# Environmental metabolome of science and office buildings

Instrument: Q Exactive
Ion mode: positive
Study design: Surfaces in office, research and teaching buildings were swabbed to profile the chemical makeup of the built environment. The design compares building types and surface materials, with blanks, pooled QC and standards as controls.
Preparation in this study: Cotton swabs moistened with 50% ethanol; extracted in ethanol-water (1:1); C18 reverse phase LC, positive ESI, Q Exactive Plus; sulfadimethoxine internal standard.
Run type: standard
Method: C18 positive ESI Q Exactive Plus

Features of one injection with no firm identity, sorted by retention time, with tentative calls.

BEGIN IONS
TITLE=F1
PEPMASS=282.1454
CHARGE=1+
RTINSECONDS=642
282.1467 999 C13H20N3O4+ (precursor)
241.1192 365 C11H17N2O4+ (loss of C2H3N)
231.9041 336
57.0707 316 C4H9+
110.0716 296 C5H8N3+ (loss of C8H12O4)
95.0858 288 C7H11+ (loss of C6H9N3O4)
69.0705 285 C5H9+
200.0927 280 C9H14NO4+ (loss of C4H6N2)
81.0704 273 C6H9+
109.1013 266 C8H13+ (loss of C5H7N3O4)
83.0860 252 C6H11+ (loss of C7H9N3O4)
259.8988 245
241.8861 232
71.0862 203 C5H11+
END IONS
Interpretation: Best ion formula, uncertain: C13H20N3O4+. This spectrum alone may not be enough to confirm it.

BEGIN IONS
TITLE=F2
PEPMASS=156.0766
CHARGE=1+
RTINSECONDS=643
98.0478 999
139.0740 807 C6H9N3O+•
110.0715 517 C5H8N3+ histidine immonium
69.0453 246 C3H5N2+ (loss of C3H5NO2)
114.1028 245
98.0967 204
114.0664 174 C4H8N3O+ (loss of C2H2O)
97.0763 137 C5H9N2+ (loss of CHNO2)
111.0918 134
109.0763 131
138.1023 108
112.0871 104 C5H10N3+ (loss of CO2)
72.0813 95 C4H10N+ (loss of C2N2O2)
70.0657 92 C4H8N+ (loss of C2H2N2O2)
END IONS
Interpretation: [M+H]+ of C6H9N3O2, probably histidine, NC(Cc1c[nH]cn1)C(=O)O.
Ranked candidates for C6H9N3O2 [M+H]+: histidine, NC(Cc1c[nH]cn1)C(=O)O, p=0.75 | other, p=0.25

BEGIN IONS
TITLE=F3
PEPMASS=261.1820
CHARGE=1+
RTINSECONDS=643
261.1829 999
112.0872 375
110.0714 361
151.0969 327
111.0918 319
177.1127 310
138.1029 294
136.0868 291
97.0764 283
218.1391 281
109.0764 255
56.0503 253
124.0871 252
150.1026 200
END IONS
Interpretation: By mass alone: 151.0969 C6H15O4+, 150.1026 C8H12N3+, 138.1029 C7H12N3+, 136.0868 C7H10N3+, 124.0871 C6H10N3+, 112.0872 C5H10N3+, 111.0918 C6H11N2+, 110.0714 C5H8N3+, 97.0764 C5H9N2+, 56.0503 C3H6N+. No confident formula. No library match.
